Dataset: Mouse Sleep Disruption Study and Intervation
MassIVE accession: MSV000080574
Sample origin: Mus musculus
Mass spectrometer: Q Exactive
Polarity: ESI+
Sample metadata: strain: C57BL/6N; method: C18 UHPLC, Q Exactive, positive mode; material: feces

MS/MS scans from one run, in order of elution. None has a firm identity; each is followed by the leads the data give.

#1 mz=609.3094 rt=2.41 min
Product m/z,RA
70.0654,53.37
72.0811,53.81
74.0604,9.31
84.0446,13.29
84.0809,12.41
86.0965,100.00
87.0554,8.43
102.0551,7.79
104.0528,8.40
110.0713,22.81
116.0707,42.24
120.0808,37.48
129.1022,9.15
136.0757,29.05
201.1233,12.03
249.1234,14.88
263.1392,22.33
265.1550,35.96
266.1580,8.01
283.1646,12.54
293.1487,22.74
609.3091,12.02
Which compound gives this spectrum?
Fragments with one fitting formula: 120.0808 C8H10N+, 116.0707 C5H10NO2+, 102.0551 C4H8NO2+, 87.0554 C3H7N2O+, 86.0965 C5H12N+, 84.0809 C5H10N+, 84.0446 C4H6NO+, 74.0604 C3H8NO+, 72.0811 C4H10N+, 70.0654 C4H8N+. Possible markers: 120.0808 (phenylalanine immonium), 86.0965 (leucine or isoleucine immonium), 70.0654 (proline immonium).

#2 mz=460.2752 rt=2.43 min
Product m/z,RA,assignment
70.0655,12.52,C4H8N+
72.0811,13.40,C4H10N+
74.0603,6.37,C3H8NO+
84.0447,3.24,
84.0808,2.90,
86.0965,100.00,C5H12N+
87.0998,5.94,
116.0707,4.62,C5H10NO2+
120.0807,6.60,C8H10N+
131.0814,2.93,
132.1018,6.90,C6H14NO2+
136.0758,3.76,
143.1178,6.35,C7H15N2O+
159.0764,8.89,C6H11N2O3+
171.1128,4.77,C8H15N2O2+
173.1284,6.13,C8H17N2O2+
185.1648,4.28,C10H21N2O+
189.1236,5.78,C8H17N2O3+
201.1233,8.65,C9H17N2O3+
243.1336,3.85,
272.1599,6.42,C12H22N3O4+ (loss of C8H16N2O3)
302.2069,3.21,
What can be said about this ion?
Ion formula probably C20H38N5O7+. A better scan would help confirm this. (p = 0.79)

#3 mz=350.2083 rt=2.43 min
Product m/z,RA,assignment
70.0653,10.24,C4H8N+
72.0811,8.95,C4H10N+
84.0445,2.95,
84.0809,2.90,
86.0965,100.00,C5H12N+
87.0998,4.32,
110.0714,4.06,C5H8N3+
116.0708,4.44,C5H10NO2+
120.0808,25.17,C8H10N+
130.0651,2.75,
132.1019,2.95,
149.0597,3.05,
157.1337,74.22,C8H17N2O+ (loss of C10H11NO3)
158.1376,7.01,
166.0863,19.95,C9H12NO2+ (loss of C9H16N2O2)
185.1285,24.80,C9H17N2O2+ (loss of C9H11NO2)
186.1319,3.37,
191.1177,4.08,C11H15N2O+ (loss of C7H13NO3)
237.1227,4.57,C12H17N2O3+ (loss of C6H11NO)
238.0685,8.22,
299.0423,5.54,
317.0532,3.14,
Annotation?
[M+H]+ of C18H27N3O4; probably Ile-Ala-Phe, CCC(C)C(N)C(=O)NC(C)C(=O)NC(Cc1ccccc1)C(=O)O or a near isomer. Likely class: Polypeptides. (p = 0.71).
Ranked candidates for C18H27N3O4 [M+H]+: Ile-Ala-Phe, CCC(C)C(N)C(=O)NC(C)C(=O)NC(Cc1ccccc1)C(=O)O 0.71 | Leu-Ala-Phe, CC(C)CC(N)C(=O)NC(C)C(=O)NC(Cc1ccccc1)C(=O)O 0.06 | not listed 0.23

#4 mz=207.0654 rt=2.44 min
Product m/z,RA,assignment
73.0651,7.29,
84.9598,100.00,
91.0542,25.00,C7H7+ (loss of C4H4O4)
102.9702,15.37,
105.0698,3.02,
119.0492,64.40,C8H7O+ (loss of C3H4O3)
120.0524,6.10,
120.9809,3.60,
125.9862,25.98,
143.9968,36.01,
147.0440,59.57,C9H7O2+ (loss of C2H4O2)
148.0473,6.84,
149.0598,8.04,C9H9O2+ (loss of C2H2O2)
157.0397,5.40,
162.0073,2.90,
162.0547,3.72,
175.0390,89.70,C10H7O3+ (loss of CH4O)
176.0423,9.41,
179.0705,4.24,C10H11O3+ (loss of CO)
192.0417,20.67,C10H8O4+•
193.0455,2.83,
207.0652,47.95,C11H11O4+ (precursor)
Identity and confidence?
Tentatively Sinapic acid, COc1cc(C=CC(=O)O)cc(OC)c1O (C11H12O5, [M+H-H2O]+). Likely class: Cinnamic acids and derivatives. (p = 0.67).
Ranked candidates for C11H12O5 [M+H-H2O]+: Sinapic acid, COc1cc(C=CC(=O)O)cc(OC)c1O 0.67 | not listed 0.33

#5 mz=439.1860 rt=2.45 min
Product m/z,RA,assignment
70.0654,24.45,C4H8N+
72.0810,73.14,C4H10N+
86.0965,39.43,C5H12N+
132.0656,13.82,C5H10NO3+
147.0440,68.75,C9H7O2+
201.0545,100.00,C12H9O3+
202.0576,13.05,
204.1019,73.73,C12H14NO2+
205.1051,10.82,
245.1495,14.07,
256.0601,68.95,C14H10NO4+ (loss of C10H17NO2)
257.0635,9.58,
275.1743,12.57,C16H23N2O2+ (loss of C8H4O4)
291.0638,11.07,C18H11O4+ (loss of C6H16N2O2)
292.2014,40.97,
293.2044,11.02,
298.1068,25.20,C17H16NO4+ (loss of C7H11NO2)
323.0909,53.47,C19H15O5+ (loss of C5H12N2O)
324.0947,11.83,
422.1597,40.53,C24H24NO6+ (loss of NH3)
423.1626,12.96,
439.1870,87.16,C24H27N2O6+ (precursor)
What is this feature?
C24H27N2O6+; most likely C24H26N2O6 as [M+H]+. No structure assigned. (p = 0.82)

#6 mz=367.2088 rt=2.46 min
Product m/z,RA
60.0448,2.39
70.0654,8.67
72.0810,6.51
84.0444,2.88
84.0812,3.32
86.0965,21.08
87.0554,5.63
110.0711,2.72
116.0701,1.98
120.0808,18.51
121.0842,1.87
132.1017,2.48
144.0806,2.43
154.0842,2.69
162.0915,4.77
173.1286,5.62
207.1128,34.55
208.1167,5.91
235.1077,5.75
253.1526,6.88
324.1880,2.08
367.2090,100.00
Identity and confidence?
Fragments with one fitting formula: 144.0806 C10H10N+, 120.0808 C8H10N+, 116.0701 C5H10NO2+, 87.0554 C3H7N2O+, 86.0965 C5H12N+, 84.0812 C5H10N+, 84.0444 C4H6NO+, 72.0810 C4H10N+, 70.0654 C4H8N+, 60.0448 C2H6NO+. Possible markers: 120.0808 (phenylalanine immonium), 86.0965 (leucine or isoleucine immonium), 70.0654 (proline immonium).

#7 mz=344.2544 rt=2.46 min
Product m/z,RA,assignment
70.0655,7.11,C4H8N+
72.0811,51.22,C4H10N+
84.0809,3.14,
86.0965,100.00,C5H12N+
87.0999,4.46,
105.0336,4.24,C7H5O+
116.0706,3.13,
120.0808,3.50,
125.0961,2.53,
132.1019,5.81,C6H14NO2+
163.0755,5.51,C10H11O2+ (loss of C7H23N3O2)
185.1649,88.13,C10H21N2O+ (loss of C7H13NO3)
186.1683,9.27,
213.1597,33.40,C11H21N2O2+ (loss of C6H13NO2)
214.1635,4.00,
231.1706,6.27,C11H23N2O3+ (loss of C6H11NO)
255.0652,2.08,
Identity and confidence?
[M+H]+ of C17H33N3O4; a weak lead is Val-Leu-Ile, CCC(C)C(NC(=O)C(CC(C)C)NC(=O)C(N)C(C)C)C(=O)O or something close to it. (p = 0.52).
Ranked candidates for C17H33N3O4 [M+H]+: Val-Ile-Ile, CCC(C)C(NC(=O)C(NC(=O)C(N)C(C)C)C(C)CC)C(=O)O 0.06 | Val-Ile-Leu, CCC(C)C(NC(=O)C(N)C(C)C)C(=O)NC(CC(C)C)C(=O)O 0.04 | Val-Leu-Ile, CCC(C)C(NC(=O)C(CC(C)C)NC(=O)C(N)C(C)C)C(=O)O 0.03 | not listed 0.87

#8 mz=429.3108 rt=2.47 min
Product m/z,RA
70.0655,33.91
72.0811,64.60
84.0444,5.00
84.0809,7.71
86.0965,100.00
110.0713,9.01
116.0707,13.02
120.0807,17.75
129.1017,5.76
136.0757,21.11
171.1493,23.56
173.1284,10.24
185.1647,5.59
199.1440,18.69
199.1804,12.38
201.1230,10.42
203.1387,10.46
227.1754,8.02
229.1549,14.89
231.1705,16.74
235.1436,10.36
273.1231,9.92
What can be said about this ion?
Fragments with one fitting formula: 120.0807 C8H10N+, 116.0707 C5H10NO2+, 86.0965 C5H12N+, 84.0809 C5H10N+, 72.0811 C4H10N+, 70.0655 C4H8N+. Possible markers: 120.0807 (phenylalanine immonium), 86.0965 (leucine or isoleucine immonium), 70.0655 (proline immonium). Formula candidates: C26H41N2O3+, score 0.49.

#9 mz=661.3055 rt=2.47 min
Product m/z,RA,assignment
70.0655,64.60,C4H8N+
72.0811,65.87,C4H10N+
84.0444,18.12,C4H6NO+
86.0965,100.00,C5H12N+
102.0550,10.83,C4H8NO2+
104.0526,12.40,
110.0712,12.18,C5H8N3+
120.0808,16.60,C8H10N+
136.0758,17.88,C8H10NO+
173.1284,29.61,C8H17N2O2+
201.1230,27.78,C9H17N2O3+
215.1390,37.94,C10H19N2O3+
228.1341,11.71,C10H18N3O3+
301.1515,13.04,
309.0752,32.59,
358.1734,18.13,
398.2059,19.38,
425.1722,14.29,C14H30N2NaO11+
455.2256,16.27,
497.2355,15.22,
499.2526,10.94,C24H36N4NaO6+ (loss of C6H10O5)
661.3064,55.66,C30H46N4NaO11+ (precursor)
Best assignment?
C30H46N4NaO11+; most likely C30H46N4O11 as [M+Na]+. No structure assigned. A better scan would help confirm this. (p = 0.85).
Ranked candidates for C30H46N4O11 [M+Na]+: CC(C)CC(NC(=O)C(NCC(=O)C(O)C(O)C(O)CO)C(C)O)C(=O)NC(Cc1ccccc1)C(=O)N1CCCC1C(=O)O (in silico) 0.08 | CC(C)CC(NC(=O)C1CCCN1C(=O)C(NCC(=O)C(O)C(O)C(O)CO)C(C)O)C(=O)NC(Cc1ccccc1)C(=O)O (in silico) 0.06 | not listed 0.86

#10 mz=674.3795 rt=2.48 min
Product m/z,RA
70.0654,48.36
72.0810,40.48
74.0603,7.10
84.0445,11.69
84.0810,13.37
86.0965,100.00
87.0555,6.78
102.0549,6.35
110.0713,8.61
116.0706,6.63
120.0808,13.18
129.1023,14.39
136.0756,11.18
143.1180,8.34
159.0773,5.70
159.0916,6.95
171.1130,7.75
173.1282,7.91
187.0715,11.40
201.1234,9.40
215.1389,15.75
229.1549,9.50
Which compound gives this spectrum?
Fragments with one fitting formula: 159.0916 C10H11N2+, 120.0808 C8H10N+, 116.0706 C5H10NO2+, 102.0549 C4H8NO2+, 87.0555 C3H7N2O+, 86.0965 C5H12N+, 84.0810 C5H10N+, 84.0445 C4H6NO+, 74.0603 C3H8NO+, 72.0810 C4H10N+, 70.0654 C4H8N+. Possible markers: 86.0965 (leucine or isoleucine immonium), 70.0654 (proline immonium).

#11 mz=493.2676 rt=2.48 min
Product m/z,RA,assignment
70.0655,48.75,C4H8N+
72.0811,45.92,C4H10N+
74.0604,6.84,C3H8NO+
84.0446,9.88,C4H6NO+
84.0809,10.14,C5H10N+
86.0966,100.00,C5H12N+
110.0713,13.18,C5H8N3+
116.0704,10.70,C5H10NO2+
120.0807,49.27,C8H10N+
129.1022,7.44,C6H13N2O+
136.0758,24.80,C8H10NO+
166.0861,6.32,C9H12NO2+
177.1024,7.06,C10H13N2O+
185.1653,8.87,C10H21N2O+
198.0875,5.85,C8H12N3O3+
215.1398,7.68,C10H19N2O3+
229.1552,5.96,C11H21N2O3+
249.1593,8.69,C14H21N2O2+
277.1541,6.52,C15H21N2O3+
282.1415,15.48,
335.1701,5.56,C16H23N4O4+ (loss of C8H14O3)
395.2273,16.35,C19H31N4O5+ (loss of C5H6O2)
What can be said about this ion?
C24H37N4O7+; most likely C24H36N4O7 as [M+H]+. No structure assigned. Likely class: Polypeptides. A better scan would help confirm this. (p = 0.88).
Ranked candidates for C24H36N4O7 [M+H]+: CC(C)CC(NC(=O)C(N)C(C)C)C(=O)NC(CC(=O)O)C(=O)NC(Cc1ccccc1)C(=O)O (in silico) 0.12 | not listed 0.88

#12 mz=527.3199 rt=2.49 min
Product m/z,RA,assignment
70.0654,78.91,C4H8N+
72.0811,17.65,C4H10N+
84.0445,12.76,C4H6NO+
86.0965,80.08,C5H12N+
101.0710,13.71,C4H9N2O+
116.0704,7.28,C5H10NO2+
120.0807,11.29,C8H10N+
127.0865,79.44,C6H11N2O+
132.1017,9.75,C6H14NO2+
155.0815,100.00,C7H11N2O2+
183.1490,14.38,C10H19N2O+
197.1286,20.12,C10H17N2O2+
215.1392,15.77,C10H19N2O3+
229.1545,7.84,C11H21N2O3+
240.1707,15.37,C12H22N3O2+
242.1499,56.35,C11H20N3O3+
243.1332,30.81,C11H19N2O4+
250.1549,7.62,C13H20N3O2+
260.1603,23.66,C11H22N3O4+
268.1650,18.31,C13H22N3O3+
396.2242,15.93,C18H30N5O5+ (loss of C6H13NO2)
527.3218,9.76,C24H43N6O7+ (precursor)
What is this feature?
C24H43N6O7+; most likely C24H42N6O7 as [M+H]+. No structure assigned. Likely class: Polypeptides. (p = 0.86)

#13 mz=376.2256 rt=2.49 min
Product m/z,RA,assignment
70.0655,95.17,C4H8N+
72.0811,20.36,C4H10N+
86.0965,100.00,C5H12N+
104.0528,24.85,
114.0551,11.80,C5H8NO2+
116.0706,27.27,C5H10NO2+
120.0807,64.65,C8H10N+
143.1180,7.65,C7H15N2O+
169.1336,35.06,C9H17N2O+
172.1154,14.34,
183.1494,26.93,C10H19N2O+ (loss of C10H11NO3)
188.0703,16.42,C11H10NO2+ (loss of C9H20N2O2)
205.0972,6.59,C11H13N2O2+ (loss of C9H17NO2)
211.1444,10.08,C11H19N2O2+ (loss of C9H11NO2)
217.1367,58.59,
218.1406,7.00,
230.1384,6.69,C11H20NO4+ (loss of C9H10N2)
233.1281,5.76,C13H17N2O2+ (loss of C7H13NO2)
244.0957,8.01,C14H14NO3+ (loss of C6H16N2O)
245.1313,20.04,C19H17+ (loss of CH13N3O4)
257.1031,23.99,C15H15NO3+•
263.1395,24.07,C14H19N2O3+ (loss of C6H11NO)
Which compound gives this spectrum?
C20H30N3O4+; most likely C20H29N3O4 as [M+H]+. No structure assigned. (p = 0.75)

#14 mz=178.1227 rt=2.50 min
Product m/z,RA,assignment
58.0656,17.50,C3H8N+ (loss of C8H8O)
59.0734,1.45,
73.0287,1.06,
88.0216,0.98,
91.0542,10.51,C7H7+ (loss of C4H9NO)
117.0334,3.84,
119.0492,47.75,C8H7O+ (loss of C3H9N)
120.0525,4.21,
128.9508,2.95,
145.0284,13.18,
146.0316,1.23,
146.9612,1.43,
149.0599,1.72,
155.9747,1.20,
178.1226,100.00,C11H16NO+ (precursor)
Best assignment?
C11H16NO+; most likely C11H16NO as [M]+. No structure assigned. A better scan would help confirm this. (p = 0.77).
Ranked candidates for C11H16NO [M]+: (3-formylphenyl)methyl-trimethylazanium, C[N+](C)(C)Cc1cccc(C=O)c1 0.23 | trimethyl(phenacyl)azanium, C[N+](C)(C)CC(=O)c1ccccc1 0.13 | (2-formylphenyl)methyl-trimethylazanium, C[N+](C)(C)Cc1ccccc1C=O 0.08 | (4-formylphenyl)methyl-trimethylazanium, C[N+](C)(C)Cc1ccc(C=O)cc1 0.03 | not listed 0.53

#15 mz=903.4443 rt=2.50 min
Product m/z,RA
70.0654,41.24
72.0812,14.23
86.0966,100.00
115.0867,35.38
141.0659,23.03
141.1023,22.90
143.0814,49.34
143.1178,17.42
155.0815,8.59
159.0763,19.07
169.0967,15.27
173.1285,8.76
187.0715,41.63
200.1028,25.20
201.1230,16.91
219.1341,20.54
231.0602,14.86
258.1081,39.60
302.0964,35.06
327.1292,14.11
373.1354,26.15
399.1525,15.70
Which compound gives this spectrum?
Fragments with one fitting formula: 115.0867 C5H11N2O+, 86.0966 C5H12N+, 72.0812 C4H10N+, 70.0654 C4H8N+. Possible markers: 86.0966 (leucine or isoleucine immonium), 70.0654 (proline immonium).

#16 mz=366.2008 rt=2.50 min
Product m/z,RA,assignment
60.0449,6.34,C2H6NO+
70.0655,5.91,C4H8N+
72.0811,5.21,C4H10N+
84.0809,2.57,
86.0965,41.60,C5H12N+
87.0554,7.94,C3H7N2O+
116.0705,2.35,
120.0808,19.89,C8H10N+
121.0841,2.08,
128.1070,3.76,
166.0862,11.79,C9H12NO2+
173.1285,100.00,C8H17N2O2+ (loss of C10H11NO3)
174.1324,8.37,
201.1233,20.65,C9H17N2O3+ (loss of C9H11NO2)
202.1264,2.02,
207.1130,5.82,C11H15N2O2+ (loss of C7H13NO3)
What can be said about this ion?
[M+H]+ of C18H27N3O5; a weak lead is Ser-Leu-Phe, CC(C)CC(NC(=O)C(N)CO)C(=O)NC(Cc1ccccc1)C(=O)O or something close to it. Likely class: Polypeptides. (p = 0.53).
Ranked candidates for C18H27N3O5 [M+H]+: Ser-Leu-Phe, CC(C)CC(NC(=O)C(N)CO)C(=O)NC(Cc1ccccc1)C(=O)O 0.26 | Ser-Ile-Phe, CCC(C)C(NC(=O)C(N)CO)C(=O)NC(Cc1ccccc1)C(=O)O 0.07 | not listed 0.67

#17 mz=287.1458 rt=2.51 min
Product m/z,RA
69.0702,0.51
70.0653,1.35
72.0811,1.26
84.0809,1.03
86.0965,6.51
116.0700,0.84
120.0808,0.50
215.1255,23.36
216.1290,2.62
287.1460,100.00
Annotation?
Fragments with one fitting formula: 86.0965 C5H12N+, 72.0811 C4H10N+, 70.0653 C4H8N+. Possible markers: 86.0965 (leucine or isoleucine immonium).

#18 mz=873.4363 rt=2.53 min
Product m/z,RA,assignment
70.0653,27.88,C4H8N+
72.0812,19.62,C4H10N+
86.0965,100.00,C5H12N+
104.0528,17.61,
129.0657,12.11,C5H9N2O2+
141.0660,12.40,C6H9N2O2+
143.0813,14.40,C6H11N2O2+
143.1177,12.19,C7H15N2O+
155.0820,5.75,C7H11N2O2+
157.1338,6.02,C8H17N2O+
169.0971,10.92,C8H13N2O2+
169.1335,6.62,C9H17N2O+
171.1133,19.78,C8H15N2O2+
185.1289,11.11,C9H17N2O2+
187.0713,16.74,
197.1284,11.79,C10H17N2O2+
217.1369,10.14,
239.1746,6.13,C13H23N2O2+
242.1513,6.30,
244.0923,6.38,C9H14N3O5+
261.0906,15.84,
385.1357,10.77,
Which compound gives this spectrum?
Ion formula probably C36H61N10O15+. (p = 0.52)

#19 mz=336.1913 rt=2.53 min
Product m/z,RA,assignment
70.0654,8.12,C4H8N+
72.0810,4.73,C4H10N+
86.0965,63.33,C5H12N+
87.0996,3.63,
116.0706,3.59,
120.0807,45.46,C8H10N+
121.0844,3.08,
143.1179,100.00,C7H15N2O+ (loss of C10H11NO3)
144.1217,7.09,
166.0863,36.52,C9H12NO2+ (loss of C8H14N2O2)
167.0900,3.13,
171.1128,18.99,C8H15N2O2+ (loss of C9H11NO2)
177.1022,3.56,
295.1042,2.34,
What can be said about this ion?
[M+H]+ of C17H25N3O4; a weak lead is Gly-Leu-Phe, CC(C)CC(NC(=O)CN)C(=O)NC(Cc1ccccc1)C(=O)O or something close to it. (p = 0.52).
Ranked candidates for C17H25N3O4 [M+H]+: Gly-Leu-Phe, CC(C)CC(NC(=O)CN)C(=O)NC(Cc1ccccc1)C(=O)O 0.29 | Gly-Phe-Leu, CC(C)CC(NC(=O)C(Cc1ccccc1)NC(=O)CN)C(=O)O 0.05 | Gly-Phe-Ile, CCC(C)C(NC(=O)C(Cc1ccccc1)NC(=O)CN)C(=O)O 0.05 | Gly-Ile-Phe, CCC(C)C(NC(=O)CN)C(=O)NC(Cc1ccccc1)C(=O)O 0.05 | not listed 0.56

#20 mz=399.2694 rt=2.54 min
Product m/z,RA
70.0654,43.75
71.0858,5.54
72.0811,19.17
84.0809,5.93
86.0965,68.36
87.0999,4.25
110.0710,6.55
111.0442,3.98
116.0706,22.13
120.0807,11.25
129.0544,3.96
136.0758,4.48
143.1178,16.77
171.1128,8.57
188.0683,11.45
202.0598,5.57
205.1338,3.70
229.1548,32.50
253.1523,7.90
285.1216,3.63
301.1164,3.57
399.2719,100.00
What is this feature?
Fragments with one fitting formula: 120.0807 C8H10N+, 116.0706 C5H10NO2+, 86.0965 C5H12N+, 84.0809 C5H10N+, 72.0811 C4H10N+, 71.0858 C5H11+, 70.0654 C4H8N+. Possible markers: 120.0807 (phenylalanine immonium), 86.0965 (leucine or isoleucine immonium), 70.0654 (proline immonium).

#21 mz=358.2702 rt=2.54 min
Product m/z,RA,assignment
69.0702,2.68,
70.0654,4.30,C4H8N+
72.0810,3.49,
86.0965,100.00,C5H12N+
87.0998,5.31,
116.0706,2.25,
180.0651,2.06,
199.1804,41.16,C11H23N2O+ (loss of C7H13NO3)
200.1838,5.18,
227.1754,14.36,C12H23N2O2+ (loss of C6H13NO2)
245.1855,4.66,C12H25N2O3+ (loss of C6H11NO)
Which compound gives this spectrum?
C18H36N3O4+; most likely C18H35N3O4 as [M+H]+. No structure assigned. (p = 0.99).
Ranked candidates for C18H35N3O4 [M+H]+: Leu-leu-leu, CC(C)CC(N)C(=O)NC(CC(C)C)C(=O)NC(CC(C)C)C(=O)O 0.15 | Ile-Ile-Ile, CCC(C)C(N)C(=O)NC(C(=O)NC(C(=O)O)C(C)CC)C(C)CC 0.04 | not listed 0.81

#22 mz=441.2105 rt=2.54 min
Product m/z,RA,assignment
70.0655,100.00,C4H8N+
72.0811,36.11,C4H10N+
84.0810,8.17,C5H10N+
86.0965,93.80,C5H12N+
97.0762,14.10,C5H9N2+
98.0600,31.45,C5H8NO+
110.0712,9.99,C5H8N3+
114.1024,10.77,C5H12N3+
115.0865,12.29,C5H11N2O+
116.0707,21.98,C5H10NO2+
120.0807,34.42,C8H10N+
157.1085,11.66,C6H13N4O+
166.0863,8.86,C9H12NO2+
185.1648,24.06,C10H21N2O+
213.1593,18.64,C11H21N2O2+
215.1389,20.50,C10H19N2O3+
225.0908,19.13,C15H13O2+
229.1547,88.38,C11H21N2O3+
230.1577,13.10,
267.1013,13.13,C17H15O3+ (loss of C6H14N4O2)
285.1120,10.58,C17H17O4+ (loss of C6H12N4O)
441.2114,58.74,C23H29N4O5+ (precursor)
Best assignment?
[M+H]+ of C23H28N4O5; a weak lead is Phe-Gln-Phe, NC(=O)CCC(NC(=O)C(N)Cc1ccccc1)C(=O)NC(Cc1ccccc1)C(=O)O or something close to it. A better scan would help confirm this. (p = 0.57).
Ranked candidates for C23H28N4O5 [M+H]+: Phe-Gln-Phe, NC(=O)CCC(NC(=O)C(N)Cc1ccccc1)C(=O)NC(Cc1ccccc1)C(=O)O 0.57 | not listed 0.43
